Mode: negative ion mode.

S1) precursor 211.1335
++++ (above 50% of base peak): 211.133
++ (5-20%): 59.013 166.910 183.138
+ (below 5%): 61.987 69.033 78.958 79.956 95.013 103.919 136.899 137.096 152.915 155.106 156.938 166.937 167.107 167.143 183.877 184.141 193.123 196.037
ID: Precursor loses H2O to 193.123, CO to 183.138. Energy setting: 27.5.

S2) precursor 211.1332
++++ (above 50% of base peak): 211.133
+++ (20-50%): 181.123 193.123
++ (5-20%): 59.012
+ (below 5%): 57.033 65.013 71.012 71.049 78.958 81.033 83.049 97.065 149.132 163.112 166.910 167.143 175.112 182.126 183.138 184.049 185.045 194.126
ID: Precursor loses H2O to 193.123, CH2O to 181.123. Energy setting: 27.5.

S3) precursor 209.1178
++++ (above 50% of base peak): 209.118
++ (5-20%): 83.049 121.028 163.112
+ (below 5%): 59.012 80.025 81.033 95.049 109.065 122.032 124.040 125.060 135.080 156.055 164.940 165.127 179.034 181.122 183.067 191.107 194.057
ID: Precursor loses H2O to 191.107, CO2 to 165.127, CH2O2 to 163.112. Energy setting: 27.5.

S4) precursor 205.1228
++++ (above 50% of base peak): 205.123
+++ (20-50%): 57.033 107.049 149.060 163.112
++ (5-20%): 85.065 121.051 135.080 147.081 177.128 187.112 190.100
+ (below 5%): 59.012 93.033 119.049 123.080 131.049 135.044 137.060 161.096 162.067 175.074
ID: Precursor loses H2O to 187.112, CO to 177.128, C2H2O to 163.112, C4H8 to 149.060. By mass alone: 162.067 C8H8N3O-. Energy setting: 27.5.

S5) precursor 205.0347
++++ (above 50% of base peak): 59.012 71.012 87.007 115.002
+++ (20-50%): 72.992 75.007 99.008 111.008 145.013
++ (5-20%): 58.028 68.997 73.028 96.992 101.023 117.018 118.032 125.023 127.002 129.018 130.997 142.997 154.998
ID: Best ion formula, uncertain: C7H9O7-. This spectrum alone may not be enough to confirm it. Energy setting: 27.5.

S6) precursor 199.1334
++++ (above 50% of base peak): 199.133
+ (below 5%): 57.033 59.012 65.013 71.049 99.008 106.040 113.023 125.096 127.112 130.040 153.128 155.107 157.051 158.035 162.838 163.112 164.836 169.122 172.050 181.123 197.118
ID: Precursor loses H2O to 181.123, CH2O to 169.122, 2 H2O to 163.112, CH2O2 to 153.128. Energy setting: 27.5.

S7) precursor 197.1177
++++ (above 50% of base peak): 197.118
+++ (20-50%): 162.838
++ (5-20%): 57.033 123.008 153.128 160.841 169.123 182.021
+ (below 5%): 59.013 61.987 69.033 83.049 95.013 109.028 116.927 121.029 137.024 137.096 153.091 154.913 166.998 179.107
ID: Precursor loses CO to 169.123, CO2 to 153.128. Energy setting: 27.5.

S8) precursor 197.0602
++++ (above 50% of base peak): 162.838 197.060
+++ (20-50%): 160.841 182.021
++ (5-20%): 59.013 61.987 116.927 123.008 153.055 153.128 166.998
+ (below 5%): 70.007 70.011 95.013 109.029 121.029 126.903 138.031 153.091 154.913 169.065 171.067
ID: Best ion formula, uncertain: C13H9O2-. Much of the strong signal is not assigned to this ion. Energy setting: 27.5.

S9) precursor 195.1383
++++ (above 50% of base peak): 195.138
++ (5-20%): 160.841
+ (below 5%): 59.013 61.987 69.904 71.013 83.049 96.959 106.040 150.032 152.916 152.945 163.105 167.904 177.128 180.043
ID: Precursor loses H2O to 177.128. Energy setting: 27.5.

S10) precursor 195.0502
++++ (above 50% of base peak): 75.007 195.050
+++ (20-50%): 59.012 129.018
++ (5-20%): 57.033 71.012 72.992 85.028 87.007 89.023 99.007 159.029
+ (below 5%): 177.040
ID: Best ion formula, uncertain: C6H11O7-. This spectrum alone may not be enough to confirm it. Energy setting: 27.5.

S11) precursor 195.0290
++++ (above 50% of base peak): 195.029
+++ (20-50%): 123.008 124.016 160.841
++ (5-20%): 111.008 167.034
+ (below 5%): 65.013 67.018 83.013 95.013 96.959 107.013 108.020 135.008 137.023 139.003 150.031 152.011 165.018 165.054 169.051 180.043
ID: Precursor loses CO to 167.034. By mass alone: 150.031 C6H4N3O2-. Energy setting: 27.5.

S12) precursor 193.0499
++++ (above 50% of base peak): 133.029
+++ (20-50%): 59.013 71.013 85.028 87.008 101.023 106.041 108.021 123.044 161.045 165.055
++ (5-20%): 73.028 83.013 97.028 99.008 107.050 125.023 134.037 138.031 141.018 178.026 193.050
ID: Precursor loses CO to 165.055, C2H4O2 to 133.029. By mass alone: 138.031 C5H4N3O2-, 108.021 C4H2N3O-. Energy setting: 27.5.

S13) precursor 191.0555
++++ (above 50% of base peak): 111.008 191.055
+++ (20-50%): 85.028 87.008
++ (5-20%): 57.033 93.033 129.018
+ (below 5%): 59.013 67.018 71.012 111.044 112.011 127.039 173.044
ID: Best ion formula, uncertain: C7H11O6-. This spectrum alone may not be enough to confirm it. Energy setting: 27.5.

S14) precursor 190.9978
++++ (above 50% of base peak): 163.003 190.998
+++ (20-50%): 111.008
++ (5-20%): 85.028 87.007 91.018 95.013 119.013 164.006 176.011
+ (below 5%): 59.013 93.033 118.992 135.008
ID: Precursor loses CO to 163.003. Tentative formulas, best first: C4H4ClN4O3- (score 0.56, explains 68%). Top candidate: [M-H]- of C4H5ClN4O3. Energy setting: 27.5.

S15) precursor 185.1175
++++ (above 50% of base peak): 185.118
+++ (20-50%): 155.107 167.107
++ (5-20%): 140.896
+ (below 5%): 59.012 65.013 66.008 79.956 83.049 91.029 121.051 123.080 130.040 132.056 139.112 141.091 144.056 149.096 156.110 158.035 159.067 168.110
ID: Precursor loses H2O to 167.107, CH2O to 155.107. Energy setting: 27.5.

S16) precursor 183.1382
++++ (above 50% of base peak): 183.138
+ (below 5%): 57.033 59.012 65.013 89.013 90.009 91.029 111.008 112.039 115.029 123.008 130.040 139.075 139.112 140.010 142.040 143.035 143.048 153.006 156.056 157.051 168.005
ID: Not annotated. Energy setting: 27.5.

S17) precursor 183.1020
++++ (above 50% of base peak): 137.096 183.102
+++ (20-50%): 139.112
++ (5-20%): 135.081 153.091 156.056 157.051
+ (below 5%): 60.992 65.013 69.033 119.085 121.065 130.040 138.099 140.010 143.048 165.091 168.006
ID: Precursor loses CH2O to 153.091, CO2 to 139.112, CH2O2 to 137.096. Energy setting: 27.5.

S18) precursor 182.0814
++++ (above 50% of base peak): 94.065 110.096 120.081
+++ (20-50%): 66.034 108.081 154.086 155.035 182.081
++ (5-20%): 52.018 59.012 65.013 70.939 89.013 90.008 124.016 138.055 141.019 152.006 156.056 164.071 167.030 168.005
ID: Precursor loses CO to 154.086, C2H2O3 to 108.081. Energy setting: 27.5.

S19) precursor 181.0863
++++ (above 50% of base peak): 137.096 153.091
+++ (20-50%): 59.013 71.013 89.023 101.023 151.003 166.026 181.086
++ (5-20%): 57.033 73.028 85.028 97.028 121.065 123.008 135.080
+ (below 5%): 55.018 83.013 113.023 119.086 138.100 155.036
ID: Precursor loses CO to 153.091, CO2 to 137.096. Energy setting: 27.5.

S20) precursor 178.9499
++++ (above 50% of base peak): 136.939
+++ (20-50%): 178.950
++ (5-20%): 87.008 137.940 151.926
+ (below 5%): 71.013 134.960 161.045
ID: Likely inorganic or metal-containing ion. Energy setting: 27.5.

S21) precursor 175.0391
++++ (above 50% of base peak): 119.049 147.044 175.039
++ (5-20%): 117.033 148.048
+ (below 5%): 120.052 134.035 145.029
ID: Precursor loses CO to 147.044. Tentative formulas, best first: C4H8N4O2P- (score 0.14, explains 72%). Energy setting: 27.5.

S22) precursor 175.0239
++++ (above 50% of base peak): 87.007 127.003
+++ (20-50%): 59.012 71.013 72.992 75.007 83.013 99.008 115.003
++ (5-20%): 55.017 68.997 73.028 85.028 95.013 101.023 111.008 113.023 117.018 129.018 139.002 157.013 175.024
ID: Best ion formula, uncertain: C6H7O6-. Energy setting: 27.5.

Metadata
Source given for the study: Taraxacum mongolicum
MS platform: Q Exactive
Title: Reference metabolome of Taraxacum mongolicum, several tissues, redundant spectra removed
